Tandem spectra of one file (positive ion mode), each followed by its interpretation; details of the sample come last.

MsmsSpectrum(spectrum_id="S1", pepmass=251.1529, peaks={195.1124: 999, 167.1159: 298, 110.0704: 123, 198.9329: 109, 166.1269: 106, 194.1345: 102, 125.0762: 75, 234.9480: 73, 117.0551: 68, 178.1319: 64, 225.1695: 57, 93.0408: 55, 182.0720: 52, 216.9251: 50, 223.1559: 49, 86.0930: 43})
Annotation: Ion C12H19N4O2+, likely [M+H]+ of C12H18N4O2; structure open. This scan alone may not settle the call. (p = 0.73). RT = 37 s.
Peaks: 110.0704 C5H8N3+ (loss of C7H11NO2); 167.1159 C9H15N2O+ (loss of C3H4N2O); 178.1319 C10H16N3+ (loss of C2H3NO2); 195.1124 C10H15N2O2+ (loss of C2H4N2); 223.1559 C11H19N4O+ (loss of CO)
Possible structures for C12H18N4O2 [M+H]+ (probability): Cyclo(histidyl-leucyl), CC(C)CC1NC(=O)C(Cc2cnc[nH]2)NC1=O: 30%; not listed: 70%

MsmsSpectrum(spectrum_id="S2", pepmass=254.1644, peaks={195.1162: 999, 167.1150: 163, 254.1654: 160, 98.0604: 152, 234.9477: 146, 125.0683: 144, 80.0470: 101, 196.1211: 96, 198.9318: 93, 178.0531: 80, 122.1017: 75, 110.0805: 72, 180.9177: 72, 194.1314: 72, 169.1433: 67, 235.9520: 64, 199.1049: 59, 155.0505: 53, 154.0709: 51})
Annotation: Tentative composition C11H20N5O2+. This scan alone may not settle the call. Some main peaks are unassigned, so the spectrum may be mixed. RT = 48 s

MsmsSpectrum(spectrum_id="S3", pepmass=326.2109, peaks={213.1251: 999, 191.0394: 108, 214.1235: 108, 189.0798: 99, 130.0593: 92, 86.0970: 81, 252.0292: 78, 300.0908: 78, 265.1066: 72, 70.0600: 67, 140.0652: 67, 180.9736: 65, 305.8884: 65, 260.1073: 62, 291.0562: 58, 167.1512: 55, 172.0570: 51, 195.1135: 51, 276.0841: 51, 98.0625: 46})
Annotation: Ion C16H28N3O4+, likely [M+H]+ of C16H27N3O4; structure open. This scan alone may not settle the call. (p = 0.78). RT = 100 s.
Peaks: 86.0970 C5H12N+; 130.0593 C4H8N3O2+ (loss of C12H20O2); 195.1135 C10H15N2O2+ (loss of C6H13NO2); 214.1235 C14H16NO+ (loss of C2H12N2O3)
Possible structures for C16H27N3O4 [M+H]+ (probability): Ile-Pro-Pro, CCC(C)C(N)C(=O)N1CCCC1C(=O)N1CCCC1C(=O)O: 25%; Leu-Pro-Pro, CC(C)CC(N)C(=O)N1CCCC1C(=O)N1CCCC1C(=O)O: 24%; Pro-Ile-Pro, CCC(C)C(NC(=O)C1CCCN1)C(=O)N1CCCC1C(=O)O: 4%; not listed: 47%

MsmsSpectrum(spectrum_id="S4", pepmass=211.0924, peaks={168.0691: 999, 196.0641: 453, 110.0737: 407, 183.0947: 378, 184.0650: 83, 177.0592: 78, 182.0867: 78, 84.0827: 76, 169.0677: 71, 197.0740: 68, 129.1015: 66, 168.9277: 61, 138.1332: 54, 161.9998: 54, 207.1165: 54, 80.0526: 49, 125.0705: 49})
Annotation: Tentative composition C10H15N2OS+. Another ion of the same compound would help confirm this. (p = 0.56). RT = 100 s.
Peaks: 84.0827 C5H10N+ (loss of C5H5NOS); 125.0705 C6H9N2O+ (loss of C4H6S); 129.1015 C6H13N2O+ (loss of C4H2S); 169.0677 C9H13OS+ (loss of CH2N2); 183.0947 C9H15N2S+ (loss of CO); 197.0740 C9H13N2OS+ (loss of CH2)

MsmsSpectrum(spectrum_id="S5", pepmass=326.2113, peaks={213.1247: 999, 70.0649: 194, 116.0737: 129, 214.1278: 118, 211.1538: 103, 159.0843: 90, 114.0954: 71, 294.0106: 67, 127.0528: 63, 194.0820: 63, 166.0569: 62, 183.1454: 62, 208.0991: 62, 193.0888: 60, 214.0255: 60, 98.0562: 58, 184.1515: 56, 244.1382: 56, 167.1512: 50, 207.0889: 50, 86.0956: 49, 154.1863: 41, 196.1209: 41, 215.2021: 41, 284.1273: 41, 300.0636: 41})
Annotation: Ion C16H28N3O4+, likely [M+H]+ of C16H27N3O4; structure open. This scan alone may not settle the call. (p = 0.72). RT = 102 s.
Peaks: 70.0649 C4H8N+; 86.0956 C5H12N+; 127.0528 C10H7+ (loss of C6H21N3O4); 194.0820 C10H12NO3+ (loss of C6H16N2O); 213.1247 C10H17N2O3+ (loss of C6H11NO); 215.2021 C13H27O2+ (loss of C3HN3O2)
Possible structures for C16H27N3O4 [M+H]+ (probability): Ile-Pro-Pro, CCC(C)C(N)C(=O)N1CCCC1C(=O)N1CCCC1C(=O)O: 22%; Leu-Pro-Pro, CC(C)CC(N)C(=O)N1CCCC1C(=O)N1CCCC1C(=O)O: 21%; Pro-Ile-Pro, CCC(C)C(NC(=O)C1CCCN1)C(=O)N1CCCC1C(=O)O: 3%; not listed: 54%

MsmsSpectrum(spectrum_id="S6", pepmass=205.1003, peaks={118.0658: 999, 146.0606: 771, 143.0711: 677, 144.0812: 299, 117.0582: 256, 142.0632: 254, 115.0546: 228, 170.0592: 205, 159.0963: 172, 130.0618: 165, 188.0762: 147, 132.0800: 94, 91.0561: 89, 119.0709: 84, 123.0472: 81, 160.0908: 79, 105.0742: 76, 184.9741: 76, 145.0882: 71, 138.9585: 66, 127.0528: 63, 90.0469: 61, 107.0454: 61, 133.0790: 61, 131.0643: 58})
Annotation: [M+H]+ of C11H12N2O2, probably Tryptophan, NC(Cc1c[nH]c2ccccc12)C(=O)O. (p = 0.70). RT = 102 s.
Peaks: 91.0561 C7H7+ (loss of C4H6N2O2); 115.0546 C9H7+ (loss of C2H6N2O2); 118.0658 C8H8N+ (loss of C3H5NO2); 127.0528 C10H7+ (loss of CH6N2O2); 132.0800 C9H10N+ (loss of C2H3NO2); 142.0632 C10H8N+ (loss of CH5NO2); 144.0812 C10H10N+ (loss of CH3NO2); 146.0606 C9H8NO+ (loss of C2H5NO); 170.0592 C11H8NO+ (loss of H2O + NH3)
Possible structures for C11H12N2O2 [M+H]+ (probability): Tryptophan, NC(Cc1c[nH]c2ccccc12)C(=O)O: 70%; not listed: 30%

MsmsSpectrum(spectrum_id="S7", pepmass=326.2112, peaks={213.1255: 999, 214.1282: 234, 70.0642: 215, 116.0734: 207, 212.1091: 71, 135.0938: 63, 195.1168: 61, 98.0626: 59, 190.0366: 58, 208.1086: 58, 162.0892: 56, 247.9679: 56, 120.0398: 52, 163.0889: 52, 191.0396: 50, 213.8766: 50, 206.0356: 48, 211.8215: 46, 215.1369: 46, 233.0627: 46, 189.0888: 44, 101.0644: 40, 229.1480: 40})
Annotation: Ion C16H28N3O4+, likely [M+H]+ of C16H27N3O4; structure open. This scan alone may not settle the call. (p = 0.70). RT = 104 s.
Peaks: 70.0642 C4H8N+; 189.0888 C7H13N2O4+ (loss of C9H15N); 195.1168 C15H15+ (loss of CH13N3O4); 208.1086 C10H14N3O2+ (loss of C6H14O2); 212.1091 C14H14NO+ (loss of C2H14N2O3); 215.1369 C10H19N2O3+ (loss of C6H9NO)
Possible structures for C16H27N3O4 [M+H]+ (probability): Ile-Pro-Pro, CCC(C)C(N)C(=O)N1CCCC1C(=O)N1CCCC1C(=O)O: 22%; Leu-Pro-Pro, CC(C)CC(N)C(=O)N1CCCC1C(=O)N1CCCC1C(=O)O: 21%; Pro-Ile-Pro, CCC(C)C(NC(=O)C1CCCN1)C(=O)N1CCCC1C(=O)O: 3%; not listed: 54%

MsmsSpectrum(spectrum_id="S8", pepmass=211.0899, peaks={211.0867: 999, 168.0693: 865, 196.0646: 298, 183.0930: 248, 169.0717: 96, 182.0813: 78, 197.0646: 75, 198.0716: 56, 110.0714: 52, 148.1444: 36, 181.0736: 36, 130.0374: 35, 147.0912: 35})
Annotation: [M+H]+ of C13H10N2O, probably Pyocyanin, C[n+]1c2ccccc2nc2c([O-])cccc21. (p = 0.88). RT = 106 s.
Peaks: 183.0930 C12H11N2+ (loss of CO); 211.0867 C13H11N2O+ (precursor)
Possible structures for C13H10N2O [M+H]+ (probability): Pyocyanin, C[n+]1c2ccccc2nc2c([O-])cccc21: 88%; not listed: 12%

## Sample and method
Species: Pseudomonas aeruginosa
MS platform: microTOF LC
Preparation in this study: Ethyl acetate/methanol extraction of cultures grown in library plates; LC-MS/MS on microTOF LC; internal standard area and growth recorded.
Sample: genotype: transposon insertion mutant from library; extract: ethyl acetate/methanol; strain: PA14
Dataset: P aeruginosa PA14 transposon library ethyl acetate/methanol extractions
